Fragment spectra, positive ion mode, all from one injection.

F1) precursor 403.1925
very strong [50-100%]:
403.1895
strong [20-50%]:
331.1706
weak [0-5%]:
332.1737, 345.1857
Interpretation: Ion C17H32NaO9+, likely [M+Na]+ of C17H32O9; structure open. Retention time: 325 s.
Chance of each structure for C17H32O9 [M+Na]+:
- C=CCOCCOCCOCCOCCOCCOCCOCC(=O)O 21%
- C=COCCOCCOCCOCCOCCOCCOCCC(=O)O 13%
- C=CC(=O)OCCOCCOCCOCCOCCOCCOCCO 4%
- something else 62%
Peak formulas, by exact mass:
- m/z 331.1706 C14H28NaO7+ loss of C3H4O2
- m/z 345.1857 C15H30NaO7+ loss of C2H2O2
- m/z 403.1895 C17H32NaO9+ precursor

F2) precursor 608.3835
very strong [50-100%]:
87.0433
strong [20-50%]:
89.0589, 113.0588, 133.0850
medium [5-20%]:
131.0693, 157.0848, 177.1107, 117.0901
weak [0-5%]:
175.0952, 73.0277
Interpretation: Likely HO-PEG13-OH, OCCOCCOCCOCCOCCOCCOCCOCCOCCOCCOCCOCCOCCO (C26H54O14, [M+NH4]+). Likely class: Organooxygen compounds. Retention time: 286 s.
Chance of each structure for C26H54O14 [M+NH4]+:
- HO-PEG13-OH, OCCOCCOCCOCCOCCOCCOCCOCCOCCOCCOCCOCCOCCO 79%
- something else 21%
Peak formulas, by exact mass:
- m/z 73.0277 C3H5O2+
- m/z 87.0433 C4H7O2+
- m/z 89.0589 C4H9O2+ from *CCOCCO
- m/z 113.0588 C6H9O2+
- m/z 117.0901 C6H13O2+
- m/z 131.0693 C6H11O3+
- m/z 133.0850 C6H13O3+ from *CCOCCOCCO
- m/z 157.0848 C8H13O3+
- m/z 175.0952 C8H15O4+
- m/z 177.1107 C8H17O4+ from *CCOCCOCCOCCO

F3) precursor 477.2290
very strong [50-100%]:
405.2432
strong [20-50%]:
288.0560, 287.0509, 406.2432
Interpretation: Ion formula C20H38NaO11+; adduct and structure open. This ion alone may not settle the call. Retention time: 332 s.

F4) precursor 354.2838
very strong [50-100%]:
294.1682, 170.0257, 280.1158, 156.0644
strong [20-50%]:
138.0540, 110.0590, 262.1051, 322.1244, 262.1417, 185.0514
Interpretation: By mass alone: 138.0540 C7H8NO2+, 110.0590 C6H8NO+. No formula scored well. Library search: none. Retention time: 302 s.

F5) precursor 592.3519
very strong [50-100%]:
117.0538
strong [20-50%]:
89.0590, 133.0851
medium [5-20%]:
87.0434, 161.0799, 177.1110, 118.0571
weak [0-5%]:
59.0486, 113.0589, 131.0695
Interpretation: Likely COC(=O)COCCOCCOCCOCCOCCOCCOCCOCCOCCOCCOCCO (C25H50O14, [M+NH4]+). Likely class: Carboxylic acids and derivatives. Retention time: 278 s.
Chance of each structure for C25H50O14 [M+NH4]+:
- COC(=O)COCCOCCOCCOCCOCCOCCOCCOCCOCCOCCOCCO 73%
- something else 27%
Peak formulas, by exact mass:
- m/z 59.0486 C3H7O+
- m/z 87.0434 C4H7O2+
- m/z 89.0590 C4H9O2+ from *CCOCCO
- m/z 113.0589 C6H9O2+
- m/z 117.0538 C5H9O3+
- m/z 131.0695 C6H11O3+
- m/z 133.0851 C6H13O3+ from *CCOCCOCCO
- m/z 161.0799 C7H13O4+
- m/z 177.1110 C8H17O4+ from *CCOCCOCCOCCO

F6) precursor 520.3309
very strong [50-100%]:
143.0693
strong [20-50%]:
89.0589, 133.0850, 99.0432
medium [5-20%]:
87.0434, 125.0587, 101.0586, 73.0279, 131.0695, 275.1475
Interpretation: Ion C22H50NO12+, likely [M+NH4]+ of C22H46O12; structure open. Retention time: 316 s.
Chance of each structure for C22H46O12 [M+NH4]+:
- undecaethylene glycol, OCCOCCOCCOCCOCCOCCOCCOCCOCCOCCOCCO 10%
- something else 90%
Peak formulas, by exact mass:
- m/z 73.0279 C3H5O2+
- m/z 87.0434 C4H7O2+
- m/z 89.0589 C4H9O2+
- m/z 99.0432 C5H7O2+
- m/z 101.0586 C5H9O2+
- m/z 125.0587 C7H9O2+
- m/z 131.0695 C6H11O3+
- m/z 133.0850 C6H13O3+
- m/z 143.0693 C7H11O3+
- m/z 275.1475 C13H23O6+

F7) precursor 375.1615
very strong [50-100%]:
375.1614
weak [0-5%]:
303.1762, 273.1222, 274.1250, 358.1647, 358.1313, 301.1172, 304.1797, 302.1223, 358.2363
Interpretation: Tentative composition C15H28NaO9+. This ion alone may not settle the call. Retention time: 281 s.

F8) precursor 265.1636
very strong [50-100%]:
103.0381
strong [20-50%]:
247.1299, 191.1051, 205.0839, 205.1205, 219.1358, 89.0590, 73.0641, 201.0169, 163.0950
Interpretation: Tentative composition C12H25O6+. Retention time: 315 s.

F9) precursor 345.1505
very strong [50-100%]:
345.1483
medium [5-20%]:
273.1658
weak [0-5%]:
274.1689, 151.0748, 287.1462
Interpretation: Tentative composition C14H26NaO8+. Retention time: 300 s.
Peak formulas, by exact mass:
- m/z 151.0748 C9H11O2+
- m/z 273.1658 C12H26NaO5+ loss of C2O3
- m/z 287.1462 C14H23O6+ loss of H3NaO2
- m/z 345.1483 C14H26NaO8+ precursor

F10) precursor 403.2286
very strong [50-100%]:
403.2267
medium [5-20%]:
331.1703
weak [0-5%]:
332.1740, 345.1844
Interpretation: Tentative composition C18H36NaO8+. Retention time: 323 s.
Peak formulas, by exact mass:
- m/z 331.1703 C14H28NaO7+ loss of C4H8O
- m/z 403.2267 C18H36NaO8+ precursor

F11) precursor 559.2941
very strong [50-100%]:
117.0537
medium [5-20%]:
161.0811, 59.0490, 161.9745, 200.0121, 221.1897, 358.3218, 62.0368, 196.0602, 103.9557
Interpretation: Tentatively O=C(O)CCOCCOCCOCCOCCOCCOCCOCCOCCOCCOCCC(=O)O (C24H46O14, [M+H]+). This scan alone may not settle the call. Retention time: 314 s.
Chance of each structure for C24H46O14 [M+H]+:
- O=C(O)CCOCCOCCOCCOCCOCCOCCOCCOCCOCCOCCC(=O)O 65%
- something else 35%
Peak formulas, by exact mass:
- m/z 59.0490 C3H7O+
- m/z 117.0537 C5H9O3+

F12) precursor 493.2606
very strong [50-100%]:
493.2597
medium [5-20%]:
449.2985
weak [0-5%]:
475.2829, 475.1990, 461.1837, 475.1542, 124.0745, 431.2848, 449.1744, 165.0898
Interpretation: By mass alone: 124.0745 C7H10NO+. No formula scored well. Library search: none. Retention time: 291 s.

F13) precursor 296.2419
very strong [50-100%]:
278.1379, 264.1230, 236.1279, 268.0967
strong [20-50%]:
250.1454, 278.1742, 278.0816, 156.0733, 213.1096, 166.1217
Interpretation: Ion formula C14H34NO5+; adduct and structure open. This scan alone may not settle the call. Retention time: 307 s.

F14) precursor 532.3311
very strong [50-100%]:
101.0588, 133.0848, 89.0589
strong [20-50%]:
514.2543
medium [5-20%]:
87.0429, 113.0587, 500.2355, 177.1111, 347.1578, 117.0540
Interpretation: Tentatively CCOC(=O)CCOCCOCCOCCOCCOCCOCCOCCOCCOCCO (C23H46O12, [M+NH4]+). Likely class: Carboxylic acids and derivatives. Retention time: 299 s.
Chance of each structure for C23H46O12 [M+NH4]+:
- CCOC(=O)CCOCCOCCOCCOCCOCCOCCOCCOCCOCCO 63%
- OCCOCCOCCOCCOCCOCCOCCOCCOCCOCCOCC1CO1 3%
- something else 34%
Peak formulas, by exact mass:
- m/z 87.0429 C4H7O2+
- m/z 89.0589 C4H9O2+
- m/z 101.0588 C5H9O2+
- m/z 113.0587 C6H9O2+
- m/z 117.0540 C5H9O3+
- m/z 133.0848 C6H13O3+
- m/z 177.1111 C8H17O4+

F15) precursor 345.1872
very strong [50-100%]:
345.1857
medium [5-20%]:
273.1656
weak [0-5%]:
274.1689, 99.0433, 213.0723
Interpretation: Tentative composition C15H30NaO7+. Retention time: 302 s.
Peak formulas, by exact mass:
- m/z 99.0433 C5H7O2+
- m/z 273.1656 C12H26NaO5+ loss of C3H4O2
- m/z 345.1857 C15H30NaO7+ precursor

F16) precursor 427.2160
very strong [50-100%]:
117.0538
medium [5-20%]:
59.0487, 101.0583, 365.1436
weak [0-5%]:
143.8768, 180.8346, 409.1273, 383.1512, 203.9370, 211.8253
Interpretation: Tentative composition C18H35O11+. Retention time: 284 s.
Chance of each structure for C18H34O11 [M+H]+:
- O=C(O)CCOCCOCCOCCOCCOCCOCCOCCC(=O)O 20%
- COC(=O)COCCOCCOCCOCCOCCOCCOCC(=O)OC 4%
- COC(=O)COCCOCCOCCOCCOCCOCCOCCC(=O)O 4%
- something else 72%
Peak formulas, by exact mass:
- m/z 59.0487 C3H7O+
- m/z 101.0583 C5H9O2+
- m/z 117.0538 C5H9O3+

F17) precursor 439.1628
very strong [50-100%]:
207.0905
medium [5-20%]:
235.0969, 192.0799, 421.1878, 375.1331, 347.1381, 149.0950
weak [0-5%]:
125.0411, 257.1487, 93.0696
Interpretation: Ion C22H24ClN6O2+, likely [M+H]+ of C22H23ClN6O2; structure open. Retention time: 317 s.
Chance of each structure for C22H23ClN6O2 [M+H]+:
- CCCC(O)c1nc(Cl)c(CO)n1Cc1ccc(-c2ccccc2-c2nn[nH]n2)cc1 18%
- CC(O)CCc1nc(Cl)c(CO)n1Cc1ccc(-c2ccccc2-c2nn[nH]n2)cc1 13%
- CCCCc1nc(Cl)c(C(O)O)n1Cc1ccc(-c2ccccc2-c2nn[nH]n2)cc1 6%
- something else 63%
Peak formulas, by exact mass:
- m/z 93.0696 C7H9+
- m/z 149.0950 C10H13O+
- m/z 192.0799 C14H10N+
- m/z 207.0905 C14H11N2+
- m/z 235.0969 C14H11N4+
- m/z 257.1487 C13H17N6+

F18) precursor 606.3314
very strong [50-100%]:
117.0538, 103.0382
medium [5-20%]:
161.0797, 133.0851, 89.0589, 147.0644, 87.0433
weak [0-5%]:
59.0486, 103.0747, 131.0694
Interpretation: Likely COC(=O)COCCOCCOCCOCCOCCOCCOCCOCCOCCOCCOCC(=O)O (C25H48O15, [M+NH4]+). Likely class: Carboxylic acids and derivatives. Retention time: 283 s.
Chance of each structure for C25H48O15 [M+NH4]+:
- COC(=O)COCCOCCOCCOCCOCCOCCOCCOCCOCCOCCOCC(=O)O 71%
- something else 29%
Peak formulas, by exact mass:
- m/z 59.0486 C3H7O+
- m/z 87.0433 C4H7O2+
- m/z 89.0589 C4H9O2+
- m/z 103.0382 C4H7O3+
- m/z 103.0747 C5H11O2+
- m/z 117.0538 C5H9O3+ from *CCOCC(=O)OC
- m/z 133.0851 C6H13O3+
- m/z 147.0644 C6H11O4+
- m/z 161.0797 C7H13O4+ from *CCOCCOCC(=O)OC

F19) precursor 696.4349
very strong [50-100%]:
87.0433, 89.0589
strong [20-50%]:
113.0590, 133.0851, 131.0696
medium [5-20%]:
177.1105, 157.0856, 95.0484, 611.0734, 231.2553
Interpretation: Tentatively HO-PEG15-OH, OCCOCCOCCOCCOCCOCCOCCOCCOCCOCCOCCOCCOCCOCCOCCO (C30H62O16, [M+NH4]+). Retention time: 301 s.
Chance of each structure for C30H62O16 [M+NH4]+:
- HO-PEG15-OH, OCCOCCOCCOCCOCCOCCOCCOCCOCCOCCOCCOCCOCCOCCOCCO 53%
- COC(COCCOCCOCCOCCOCCOCCOCCOCCOCCOCCOCCOCCOCCO)OC (in silico) 3%
- something else 44%
Peak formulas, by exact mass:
- m/z 87.0433 C4H7O2+
- m/z 89.0589 C4H9O2+
- m/z 95.0484 C6H7O+
- m/z 113.0590 C6H9O2+
- m/z 131.0696 C6H11O3+
- m/z 133.0851 C6H13O3+
- m/z 157.0856 C8H13O3+
- m/z 177.1105 C8H17O4+

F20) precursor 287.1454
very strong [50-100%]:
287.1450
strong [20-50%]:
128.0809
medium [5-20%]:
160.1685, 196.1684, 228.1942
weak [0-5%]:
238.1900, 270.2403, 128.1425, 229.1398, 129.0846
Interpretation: Tentative composition C12H24NaO6+. This ion alone may not settle the call. Retention time: 316 s.

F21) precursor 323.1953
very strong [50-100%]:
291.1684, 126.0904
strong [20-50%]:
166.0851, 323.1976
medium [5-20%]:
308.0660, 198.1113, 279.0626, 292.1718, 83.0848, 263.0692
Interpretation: Ion C17H27N2O4+, likely [M+H]+ of C17H26N2O4; structure open. Retention time: 307 s.
Peak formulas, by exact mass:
- m/z 83.0848 C6H11+
- m/z 126.0904 C7H12NO+
- m/z 166.0851 C9H12NO2+
- m/z 198.1113 C10H16NO3+
- m/z 291.1684 C16H23N2O3+ loss of CH4O
- m/z 323.1976 C17H27N2O4+ precursor

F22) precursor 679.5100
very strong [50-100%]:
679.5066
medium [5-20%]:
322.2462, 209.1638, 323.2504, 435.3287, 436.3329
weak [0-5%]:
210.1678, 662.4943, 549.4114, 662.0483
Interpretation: Tentative composition C36H67N6O6+. This scan alone may not settle the call. Retention time: 279 s.
Peak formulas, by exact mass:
- m/z 209.1638 C12H21N2O+
- m/z 322.2462 C18H32N3O2+
- m/z 435.3287 C24H43N4O3+
- m/z 679.5066 C36H67N6O6+ precursor

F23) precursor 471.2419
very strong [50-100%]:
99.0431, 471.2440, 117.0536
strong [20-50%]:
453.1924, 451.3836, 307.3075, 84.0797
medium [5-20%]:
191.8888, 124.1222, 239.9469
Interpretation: By mass alone: 117.0536 C5H9O3+, 99.0431 C5H7O2+, 84.0797 C5H10N+. Often a marker: 84.0797 (lysine or pipecolate immonium); isomers are possible. No formula scored well. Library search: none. Retention time: 296 s.

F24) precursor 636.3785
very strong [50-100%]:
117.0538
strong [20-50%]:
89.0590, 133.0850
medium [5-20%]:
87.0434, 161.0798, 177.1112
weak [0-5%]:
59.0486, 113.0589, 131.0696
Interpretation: Likely COC(=O)COCCOCCOCCOCCOCCOCCOCCOCCOCCOCCOCCOCCO (C27H54O15, [M+NH4]+). Likely class: Carboxylic acids and derivatives. Retention time: 286 s.
Chance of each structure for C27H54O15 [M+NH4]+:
- COC(=O)COCCOCCOCCOCCOCCOCCOCCOCCOCCOCCOCCOCCO 74%
- O=C(O)CCOCCOCCOCCOCCOCCOCCOCCOCCOCCOCCOCCOCCO 6%
- something else 20%
Peak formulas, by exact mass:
- m/z 59.0486 C3H7O+
- m/z 87.0434 C4H7O2+
- m/z 89.0590 C4H9O2+ from *CCOCCO
- m/z 117.0538 C5H9O3+
- m/z 133.0850 C6H13O3+ from *CCOCCOCCO
- m/z 161.0798 C7H13O4+
- m/z 177.1112 C8H17O4+ from *CCOCCOCCOCCO

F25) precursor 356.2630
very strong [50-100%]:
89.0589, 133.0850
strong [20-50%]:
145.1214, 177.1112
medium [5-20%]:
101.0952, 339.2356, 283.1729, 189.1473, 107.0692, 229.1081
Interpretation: Tentatively CCCCOCCOCCOCCOCCOCCOCCO (C16H34O7, [M+NH4]+). Likely class: Organooxygen compounds. Retention time: 332 s.
Chance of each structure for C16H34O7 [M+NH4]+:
- CCCCOCCOCCOCCOCCOCCOCCO 69%
- CC(C)COCCOCCOCCOCCOCCOCCO 3%
- something else 28%
Peak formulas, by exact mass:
- m/z 89.0589 C4H9O2+
- m/z 101.0952 C6H13O+
- m/z 107.0692 C4H11O3+
- m/z 133.0850 C6H13O3+
- m/z 145.1214 C8H17O2+
- m/z 177.1112 C8H17O4+
- m/z 189.1473 C10H21O3+
- m/z 283.1729 C12H27O7+ loss of C4H11N
- m/z 339.2356 C16H35O7+ loss of NH3

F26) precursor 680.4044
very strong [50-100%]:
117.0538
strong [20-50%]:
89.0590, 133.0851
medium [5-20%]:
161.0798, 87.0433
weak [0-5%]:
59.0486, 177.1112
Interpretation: Tentatively COC(=O)COCCOCCOCCOCCOCCOCCOCCOCCOCCOCCOCCOCCOCCO (C29H58O16, [M+NH4]+). Likely class: Carboxylic acids and derivatives. Retention time: 292 s.
Chance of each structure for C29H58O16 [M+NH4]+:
- COC(=O)COCCOCCOCCOCCOCCOCCOCCOCCOCCOCCOCCOCCOCCO 69%
- O=C(O)CCOCCOCCOCCOCCOCCOCCOCCOCCOCCOCCOCCOCCOCCO 3%
- something else 28%
Peak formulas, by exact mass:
- m/z 59.0486 C3H7O+
- m/z 87.0433 C4H7O2+
- m/z 89.0590 C4H9O2+
- m/z 117.0538 C5H9O3+
- m/z 133.0851 C6H13O3+
- m/z 161.0798 C7H13O4+
- m/z 177.1112 C8H17O4+

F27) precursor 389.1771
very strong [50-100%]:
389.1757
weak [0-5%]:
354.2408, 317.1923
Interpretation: Ion formula C16H30NaO9+; adduct and structure open. This ion alone may not settle the call. Retention time: 312 s.

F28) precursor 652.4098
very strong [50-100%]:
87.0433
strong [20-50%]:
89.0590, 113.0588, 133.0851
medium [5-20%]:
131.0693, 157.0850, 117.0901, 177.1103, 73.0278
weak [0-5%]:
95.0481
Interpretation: Tentatively HO-PEG14-OH, OCCOCCOCCOCCOCCOCCOCCOCCOCCOCCOCCOCCOCCOCCO (C28H58O15, [M+NH4]+). Likely class: Organooxygen compounds. Retention time: 295 s.
Chance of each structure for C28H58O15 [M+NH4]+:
- HO-PEG14-OH, OCCOCCOCCOCCOCCOCCOCCOCCOCCOCCOCCOCCOCCOCCO 68%
- something else 32%
Peak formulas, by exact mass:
- m/z 73.0278 C3H5O2+
- m/z 87.0433 C4H7O2+
- m/z 89.0590 C4H9O2+
- m/z 95.0481 C6H7O+
- m/z 113.0588 C6H9O2+
- m/z 117.0901 C6H13O2+
- m/z 131.0693 C6H11O3+
- m/z 133.0851 C6H13O3+
- m/z 157.0850 C8H13O3+
- m/z 177.1103 C8H17O4+

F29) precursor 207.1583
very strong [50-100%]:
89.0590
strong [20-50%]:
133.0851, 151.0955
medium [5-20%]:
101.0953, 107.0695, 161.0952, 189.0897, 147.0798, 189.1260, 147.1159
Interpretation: Tentatively Triethylene glycol monobutyl ether, CCCCOCCOCCOCCO (C10H22O4, [M+H]+). Likely class: Organooxygen compounds. Retention time: 287 s.
Chance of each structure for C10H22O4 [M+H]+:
- Triethylene glycol monobutyl ether, CCCCOCCOCCOCCO 64%
- something else 36%
Peak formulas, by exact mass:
- m/z 89.0590 C4H9O2+
- m/z 101.0953 C6H13O+
- m/z 107.0695 C4H11O3+
- m/z 133.0851 C6H13O3+ loss of C4H10O
- m/z 151.0955 C6H15O4+ loss of C4H8

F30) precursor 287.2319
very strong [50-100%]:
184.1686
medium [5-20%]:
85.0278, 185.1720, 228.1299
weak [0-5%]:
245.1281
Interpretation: Tentative composition C15H31N2O3+. This scan alone may not settle the call. Retention time: 289 s.
Peak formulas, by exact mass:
- m/z 85.0278 C4H5O2+
- m/z 184.1686 C11H22NO+

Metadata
Source given for the study: environmental samples
Mass spectrometer: LTQ Orbitrap Elite
Material: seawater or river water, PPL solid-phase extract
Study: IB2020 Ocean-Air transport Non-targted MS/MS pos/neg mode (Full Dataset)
